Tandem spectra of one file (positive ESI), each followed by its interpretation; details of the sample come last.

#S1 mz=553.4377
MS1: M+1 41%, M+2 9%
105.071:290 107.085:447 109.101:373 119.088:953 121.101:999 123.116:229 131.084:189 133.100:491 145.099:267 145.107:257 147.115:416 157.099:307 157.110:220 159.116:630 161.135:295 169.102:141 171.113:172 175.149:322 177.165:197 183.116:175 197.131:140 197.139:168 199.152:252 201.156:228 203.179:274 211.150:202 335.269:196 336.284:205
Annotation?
[M+H]+ of C40H56O; a weak lead is beta-Cryptoxanthin, CC(C=CC=C(C)C=CC1=C(C)CCCC1(C)C)=CC=CC=C(C)C=CC=C(C)C=CC1=C(C)CC(O)CC1(C)C or something close to it. Likely class: Prenol lipids. This scan alone may not settle the call. Observed at 6.3 min. CE 20.
Structure candidates for C40H56O [M+H]+, most likely first: Rubixanthin, CC(C)=CCCC(C)=CC=CC(C)=CC=CC(C)=CC=CC=C(C)C=CC=C(C)C=CC1=C(C)CC(O)CC1(C)C: 0.11; Zeinoxanthin, CC(C=CC=C(C)C=CC1=C(C)CC(O)CC1(C)C)=CC=CC=C(C)C=CC=C(C)C=CC1C(C)=CCCC1(C)C: 0.07; beta-Cryptoxanthin, CC(C=CC=C(C)C=CC1=C(C)CCCC1(C)C)=CC=CC=C(C)C=CC=C(C)C=CC1=C(C)CC(O)CC1(C)C: 0.04; something else: 0.78
Assigned peaks: m/z 105.071 C8H9+; m/z 107.085 C8H11+; m/z 109.101 C8H13+; m/z 123.116 C9H15+; m/z 131.084 C10H11+; m/z 133.100 C10H13+; m/z 147.115 C11H15+; m/z 157.099 C12H13+; m/z 159.116 C12H15+; m/z 169.102 C13H13+; m/z 175.149 C13H19+; m/z 177.165 C13H21+; m/z 183.116 C14H15+; m/z 197.131 C15H17+; m/z 203.179 C15H23+; m/z 211.150 C16H19+

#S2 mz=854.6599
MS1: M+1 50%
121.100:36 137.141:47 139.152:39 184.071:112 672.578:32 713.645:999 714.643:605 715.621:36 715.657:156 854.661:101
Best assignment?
Ion formula probably C49H93NO8P+. Likely class: Glycerophospholipids. Observed at 6.3 min. CE 20.
Assigned peaks: m/z 713.645 C47H85O4+; m/z 714.643 C46H84NO4+; m/z 854.661 precursor

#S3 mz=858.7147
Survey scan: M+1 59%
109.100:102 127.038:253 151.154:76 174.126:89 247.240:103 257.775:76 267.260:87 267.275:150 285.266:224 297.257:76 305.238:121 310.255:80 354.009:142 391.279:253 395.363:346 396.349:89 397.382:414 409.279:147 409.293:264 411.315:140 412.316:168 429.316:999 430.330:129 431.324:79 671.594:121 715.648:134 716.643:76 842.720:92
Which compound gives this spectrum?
Ion formula probably C53H96NO7+. Observed at 6.3 min. CE 20.
Assigned peaks: m/z 109.100 C8H13+; m/z 127.038 C6H7O3+; m/z 247.240 C18H31+; m/z 297.257 C22H33+; m/z 310.255 C22H32N+; m/z 395.363 C29H47+; m/z 396.349 C24H46NO3+; m/z 397.382 C29H49+; m/z 429.316 C31H41O+; m/z 430.330 C27H44NO3+; m/z 671.594 C44H79O4+; m/z 715.648 C43H87O7+; m/z 716.643 C42H86NO7+

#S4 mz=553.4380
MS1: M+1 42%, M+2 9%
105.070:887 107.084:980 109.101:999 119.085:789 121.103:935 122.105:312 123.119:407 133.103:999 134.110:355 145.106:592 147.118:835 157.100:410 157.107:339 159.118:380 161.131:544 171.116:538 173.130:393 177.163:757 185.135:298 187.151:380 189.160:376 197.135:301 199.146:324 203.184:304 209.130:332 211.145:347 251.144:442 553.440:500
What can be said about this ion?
Ion formula probably C40H57O+. This scan alone may not settle the call. Observed at 6.3 min. CE 20.
Structure candidates for C40H56O [M+H]+, most likely first: beta-Cryptoxanthin, CC(C=CC=C(C)C=CC1=C(C)CCCC1(C)C)=CC=CC=C(C)C=CC=C(C)C=CC1=C(C)CC(O)CC1(C)C: 0.19; Rubixanthin, CC(C)=CCCC(C)=CC=CC(C)=CC=CC(C)=CC=CC=C(C)C=CC=C(C)C=CC1=C(C)CC(O)CC1(C)C: 0.09; Zeinoxanthin, CC(C=CC=C(C)C=CC1=C(C)CC(O)CC1(C)C)=CC=CC=C(C)C=CC=C(C)C=CC1C(C)=CCCC1(C)C: 0.06; Mutatochrome, CC(C=CC=C(C)C=CC1=C(C)CCCC1(C)C)=CC=CC=C(C)C=CC=C(C)C1C=C2C(C)(C)CCCC2(C)O1: 0.05; beta-carotene 15,15' epoxide, CC(C=CC1=C(C)CCCC1(C)C)=CC=CC(C)=CC1OC1C=C(C)C=CC=C(C)C=CC1=C(C)CCCC1(C)C: 0.03; something else: 0.58
Assigned peaks: m/z 105.070 C8H9+; m/z 107.084 C8H11+; m/z 109.101 C8H13+; m/z 119.085 C9H11+; m/z 147.118 C11H15+; m/z 157.100 C12H13+; m/z 159.118 C12H15+; m/z 161.131 C12H17+; m/z 171.116 C13H15+; m/z 177.163 C13H21+; m/z 199.146 C15H19+; m/z 209.130 C16H17+; m/z 251.144 C18H19O+; m/z 553.440 precursor

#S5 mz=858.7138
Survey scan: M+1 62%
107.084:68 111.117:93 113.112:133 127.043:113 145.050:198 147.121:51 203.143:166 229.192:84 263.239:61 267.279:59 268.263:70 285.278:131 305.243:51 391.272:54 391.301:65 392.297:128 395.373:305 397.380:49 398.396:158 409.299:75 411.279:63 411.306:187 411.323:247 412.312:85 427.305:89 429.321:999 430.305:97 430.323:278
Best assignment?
Ion formula probably C53H96NO7+. Observed at 6.3 min. CE 20.
Assigned peaks: m/z 107.084 C8H11+; m/z 111.117 C8H15+; m/z 145.050 C6H9O4+; m/z 203.143 C14H19O+; m/z 263.239 C18H31O+; m/z 268.263 C17H34NO+; m/z 285.278 C18H37O2+; m/z 398.396 C25H52NO2+; m/z 411.323 C28H43O2+; m/z 427.305 C24H43O6+; m/z 429.321 C24H45O6+

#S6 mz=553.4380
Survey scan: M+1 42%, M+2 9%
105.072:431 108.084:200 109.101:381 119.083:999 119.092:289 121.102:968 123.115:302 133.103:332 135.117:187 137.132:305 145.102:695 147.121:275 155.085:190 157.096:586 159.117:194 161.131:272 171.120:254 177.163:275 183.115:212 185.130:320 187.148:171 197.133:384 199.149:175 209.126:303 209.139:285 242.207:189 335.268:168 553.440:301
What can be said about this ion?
Ion C40H57O+, likely [M+H]+ of C40H56O; structure open. Much of the strong signal is not assigned to this ion. Observed at 6.4 min. CE 20.

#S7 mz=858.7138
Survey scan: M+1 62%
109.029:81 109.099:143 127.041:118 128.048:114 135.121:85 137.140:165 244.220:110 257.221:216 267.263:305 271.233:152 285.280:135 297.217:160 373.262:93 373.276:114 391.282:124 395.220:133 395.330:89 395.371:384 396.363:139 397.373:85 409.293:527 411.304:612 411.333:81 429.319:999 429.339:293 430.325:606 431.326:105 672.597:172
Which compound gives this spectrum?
Ion formula probably C53H96NO7+. Observed at 6.4 min. CE 20.
Structure candidates for C53H92O7 [M+NH4]+, most likely first: C=C(C)C(CC)CCC(C)C1CCC2C3CC=C4CC(OC5OC(COC(=O)CCCCCCCCCCCCCCCCC)C(O)C(O)C5O)CCC4(C)C3CCC12C: 0.09; CC=C(CCC(C)C1CCC2C3CC=C4CC(OC5OC(COC(=O)CCCCCCCCCCCCCCCCC)C(O)C(O)C5O)CCC4(C)C3CCC12C)C(C)C: 0.05; CCCCCCCCCC=CCCCCCCCC(=O)OCC1OC(OC2CCC3(C)C(=CCC4C3CCC3(C)C(C(C)CCC(C)C(C)C)CCC43)C2)C(O)C(O)C1O: 0.05; Sitoindoside II, CCCCCCCCC=CCCCCCCCC(=O)OCC1OC(OC2CCC3(C)C(=CCC4C3CCC3(C)C(C(C)CCC(CC)C(C)C)CCC43)C2)C(O)C(O)C1O: 0.04; something else: 0.77
Assigned peaks: m/z 109.029 C6H5O2+; m/z 285.280 C18H37O2+; m/z 373.276 C24H37O3+; m/z 391.282 C24H39O4+; m/z 395.220 C25H31O4+; m/z 395.330 C28H43O+; m/z 395.371 C29H47+; m/z 396.363 C28H46N+; m/z 411.304 C31H39+; m/z 429.339 C28H45O3+; m/z 672.597 C43H78NO4+

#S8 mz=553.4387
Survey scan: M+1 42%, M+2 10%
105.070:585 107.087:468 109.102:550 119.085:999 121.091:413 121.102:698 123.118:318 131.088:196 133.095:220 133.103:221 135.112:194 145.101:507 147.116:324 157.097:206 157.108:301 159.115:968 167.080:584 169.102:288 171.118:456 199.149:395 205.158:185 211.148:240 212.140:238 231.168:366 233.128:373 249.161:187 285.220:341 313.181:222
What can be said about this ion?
Ion formula probably C40H57O+. This scan alone may not settle the call. Observed at 6.4 min. CE 20.
Structure candidates for C40H56O [M+H]+, most likely first: beta-Cryptoxanthin, CC(C=CC=C(C)C=CC1=C(C)CCCC1(C)C)=CC=CC=C(C)C=CC=C(C)C=CC1=C(C)CC(O)CC1(C)C: 0.19; Rubixanthin, CC(C)=CCCC(C)=CC=CC(C)=CC=CC(C)=CC=CC=C(C)C=CC=C(C)C=CC1=C(C)CC(O)CC1(C)C: 0.07; Zeinoxanthin, CC(C=CC=C(C)C=CC1=C(C)CC(O)CC1(C)C)=CC=CC=C(C)C=CC=C(C)C=CC1C(C)=CCCC1(C)C: 0.06; Mutatochrome, CC(C=CC=C(C)C=CC1=C(C)CCCC1(C)C)=CC=CC=C(C)C=CC=C(C)C1C=C2C(C)(C)CCCC2(C)O1: 0.04; something else: 0.64
Assigned peaks: m/z 105.070 C8H9+; m/z 109.102 C8H13+; m/z 119.085 C9H11+; m/z 123.118 C9H15+; m/z 133.103 C10H13+; m/z 145.101 C11H13+; m/z 147.116 C11H15+; m/z 169.102 C13H13+; m/z 171.118 C13H15+; m/z 199.149 C15H19+; m/z 205.158 C14H21O+; m/z 211.148 C16H19+; m/z 249.161 C19H21+; m/z 285.220 C20H29O+

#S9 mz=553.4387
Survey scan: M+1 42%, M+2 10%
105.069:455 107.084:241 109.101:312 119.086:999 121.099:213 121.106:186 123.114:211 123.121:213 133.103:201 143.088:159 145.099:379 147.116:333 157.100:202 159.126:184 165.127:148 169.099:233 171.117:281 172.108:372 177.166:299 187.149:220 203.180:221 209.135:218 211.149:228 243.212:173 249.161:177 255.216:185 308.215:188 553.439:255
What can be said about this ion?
Ion C40H57O+, likely [M+H]+ of C40H56O; structure open. This scan alone may not settle the call. Observed at 6.4 min. CE 20.
Assigned peaks: m/z 105.069 C8H9+; m/z 107.084 C8H11+; m/z 109.101 C8H13+; m/z 119.086 C9H11+; m/z 147.116 C11H15+; m/z 157.100 C12H13+; m/z 165.127 C11H17O+; m/z 169.099 C13H13+; m/z 171.117 C13H15+; m/z 177.166 C13H21+; m/z 187.149 C14H19+; m/z 203.180 C15H23+; m/z 211.149 C16H19+; m/z 243.212 C18H27+; m/z 553.439 precursor

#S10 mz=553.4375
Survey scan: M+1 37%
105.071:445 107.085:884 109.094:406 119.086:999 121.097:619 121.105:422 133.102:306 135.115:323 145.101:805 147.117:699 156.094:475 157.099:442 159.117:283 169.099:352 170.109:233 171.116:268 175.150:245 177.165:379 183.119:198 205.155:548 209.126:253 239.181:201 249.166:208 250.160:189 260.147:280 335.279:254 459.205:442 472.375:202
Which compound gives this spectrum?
Ion formula probably C40H57O+. This scan alone may not settle the call. Observed at 6.4 min. CE 20.
Structure candidates for C40H56O [M+H]+, most likely first: Rubixanthin, CC(C)=CCCC(C)=CC=CC(C)=CC=CC(C)=CC=CC=C(C)C=CC=C(C)C=CC1=C(C)CC(O)CC1(C)C: 0.14; beta-Cryptoxanthin, CC(C=CC=C(C)C=CC1=C(C)CCCC1(C)C)=CC=CC=C(C)C=CC=C(C)C=CC1=C(C)CC(O)CC1(C)C: 0.08; Zeinoxanthin, CC(C=CC=C(C)C=CC1=C(C)CC(O)CC1(C)C)=CC=CC=C(C)C=CC=C(C)C=CC1C(C)=CCCC1(C)C: 0.08; something else: 0.70
Assigned peaks: m/z 105.071 C8H9+; m/z 107.085 C8H11+; m/z 119.086 C9H11+; m/z 133.102 C10H13+; m/z 135.115 C10H15+; m/z 145.101 C11H13+; m/z 147.117 C11H15+; m/z 159.117 C12H15+; m/z 171.116 C13H15+; m/z 177.165 C13H21+; m/z 183.119 C14H15+; m/z 239.181 C18H23+; m/z 249.166 C19H21+

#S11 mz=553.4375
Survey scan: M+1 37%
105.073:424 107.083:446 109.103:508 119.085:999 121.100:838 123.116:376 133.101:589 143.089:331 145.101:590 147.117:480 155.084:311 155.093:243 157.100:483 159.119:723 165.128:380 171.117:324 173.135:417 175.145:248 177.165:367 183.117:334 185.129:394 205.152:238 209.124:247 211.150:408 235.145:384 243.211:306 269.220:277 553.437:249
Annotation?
Composition C40H57O+; not identified further. Likely class: Prenol lipids. This scan alone may not settle the call. Observed at 6.4 min. CE 20.
Structure candidates for C40H56O [M+H]+, most likely first: Rubixanthin, CC(C)=CCCC(C)=CC=CC(C)=CC=CC(C)=CC=CC=C(C)C=CC=C(C)C=CC1=C(C)CC(O)CC1(C)C: 0.16; beta-Cryptoxanthin, CC(C=CC=C(C)C=CC1=C(C)CCCC1(C)C)=CC=CC=C(C)C=CC=C(C)C=CC1=C(C)CC(O)CC1(C)C: 0.14; Zeinoxanthin, CC(C=CC=C(C)C=CC1=C(C)CC(O)CC1(C)C)=CC=CC=C(C)C=CC=C(C)C=CC1C(C)=CCCC1(C)C: 0.10; something else: 0.60
Assigned peaks: m/z 119.085 C9H11+; m/z 123.116 C9H15+; m/z 133.101 C10H13+; m/z 145.101 C11H13+; m/z 147.117 C11H15+; m/z 155.084 C12H11+; m/z 157.100 C12H13+; m/z 165.128 C11H17O+; m/z 171.117 C13H15+; m/z 177.165 C13H21+; m/z 183.117 C14H15+; m/z 211.150 C16H19+; m/z 243.211 C18H27+; m/z 553.437 precursor

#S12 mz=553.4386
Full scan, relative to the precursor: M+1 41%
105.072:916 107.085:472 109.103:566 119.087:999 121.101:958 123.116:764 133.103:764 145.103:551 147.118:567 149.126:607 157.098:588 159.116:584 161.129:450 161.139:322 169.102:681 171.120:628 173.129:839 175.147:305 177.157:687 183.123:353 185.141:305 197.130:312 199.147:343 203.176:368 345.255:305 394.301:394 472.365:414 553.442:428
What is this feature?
Ion formula probably C40H57O+. Much of the strong signal is not assigned to this ion. Observed at 6.4 min. CE 20.

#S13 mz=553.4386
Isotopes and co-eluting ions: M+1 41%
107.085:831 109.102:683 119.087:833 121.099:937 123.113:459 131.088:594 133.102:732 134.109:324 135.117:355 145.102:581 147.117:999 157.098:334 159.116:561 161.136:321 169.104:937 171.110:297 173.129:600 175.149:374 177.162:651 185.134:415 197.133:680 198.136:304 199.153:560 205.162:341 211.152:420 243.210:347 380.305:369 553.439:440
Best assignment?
Ion formula probably C40H57O+. Likely class: Prenol lipids. Observed at 6.4 min. CE 20.
Structure candidates for C40H56O [M+H]+, most likely first: beta-Cryptoxanthin, CC(C=CC=C(C)C=CC1=C(C)CCCC1(C)C)=CC=CC=C(C)C=CC=C(C)C=CC1=C(C)CC(O)CC1(C)C: 0.26; Rubixanthin, CC(C)=CCCC(C)=CC=CC(C)=CC=CC(C)=CC=CC=C(C)C=CC=C(C)C=CC1=C(C)CC(O)CC1(C)C: 0.12; Zeinoxanthin, CC(C=CC=C(C)C=CC1=C(C)CC(O)CC1(C)C)=CC=CC=C(C)C=CC=C(C)C=CC1C(C)=CCCC1(C)C: 0.07; beta-carotene 15,15' epoxide, CC(C=CC1=C(C)CCCC1(C)C)=CC=CC(C)=CC1OC1C=C(C)C=CC=C(C)C=CC1=C(C)CCCC1(C)C: 0.04; something else: 0.51
Assigned peaks: m/z 107.085 C8H11+; m/z 109.102 C8H13+; m/z 119.087 C9H11+; m/z 133.102 C10H13+; m/z 135.117 C10H15+; m/z 145.102 C11H13+; m/z 147.117 C11H15+; m/z 159.116 C12H15+; m/z 175.149 C13H19+; m/z 177.162 C13H21+; m/z 185.134 C14H17+; m/z 197.133 C15H17+; m/z 243.210 C18H27+; m/z 553.439 precursor

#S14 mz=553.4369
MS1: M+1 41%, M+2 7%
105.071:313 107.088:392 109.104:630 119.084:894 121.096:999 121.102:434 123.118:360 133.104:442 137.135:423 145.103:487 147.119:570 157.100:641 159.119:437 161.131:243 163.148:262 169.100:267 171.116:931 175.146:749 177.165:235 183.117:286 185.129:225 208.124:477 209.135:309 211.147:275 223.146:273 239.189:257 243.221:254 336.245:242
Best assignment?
Composition C40H57O+; not identified further. This scan alone may not settle the call. Much of the strong signal is not assigned to this ion. Observed at 6.4 min. CE 20.

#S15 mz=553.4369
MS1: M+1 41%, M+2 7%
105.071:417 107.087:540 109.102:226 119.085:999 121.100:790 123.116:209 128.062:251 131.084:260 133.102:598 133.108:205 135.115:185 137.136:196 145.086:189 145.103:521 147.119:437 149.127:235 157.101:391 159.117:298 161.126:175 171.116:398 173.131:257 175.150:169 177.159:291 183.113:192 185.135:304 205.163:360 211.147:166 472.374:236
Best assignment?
Composition C40H57O+; not identified further. Likely class: Prenol lipids. This scan alone may not settle the call. Observed at 6.4 min. CE 20.
Structure candidates for C40H56O [M+H]+, most likely first: Rubixanthin, CC(C)=CCCC(C)=CC=CC(C)=CC=CC(C)=CC=CC=C(C)C=CC=C(C)C=CC1=C(C)CC(O)CC1(C)C: 0.16; beta-Cryptoxanthin, CC(C=CC=C(C)C=CC1=C(C)CCCC1(C)C)=CC=CC=C(C)C=CC=C(C)C=CC1=C(C)CC(O)CC1(C)C: 0.14; Zeinoxanthin, CC(C=CC=C(C)C=CC1=C(C)CC(O)CC1(C)C)=CC=CC=C(C)C=CC=C(C)C=CC1C(C)=CCCC1(C)C: 0.10; something else: 0.60
Assigned peaks: m/z 105.071 C8H9+; m/z 107.087 C8H11+; m/z 109.102 C8H13+; m/z 119.085 C9H11+; m/z 123.116 C9H15+; m/z 131.084 C10H11+; m/z 133.102 C10H13+; m/z 135.115 C10H15+; m/z 147.119 C11H15+; m/z 157.101 C12H13+; m/z 159.117 C12H15+; m/z 171.116 C13H15+; m/z 173.131 C13H17+; m/z 175.150 C13H19+; m/z 211.147 C16H19+

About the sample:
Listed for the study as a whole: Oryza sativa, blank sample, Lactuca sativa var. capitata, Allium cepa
Instrument: Waters Xevo G2 Q-Tof
Run details: cultivar: Kyoshizuku; growth med: soil (promix and vermiculite); organism: Cucumis sativus; tissue: leaf, stem
Title: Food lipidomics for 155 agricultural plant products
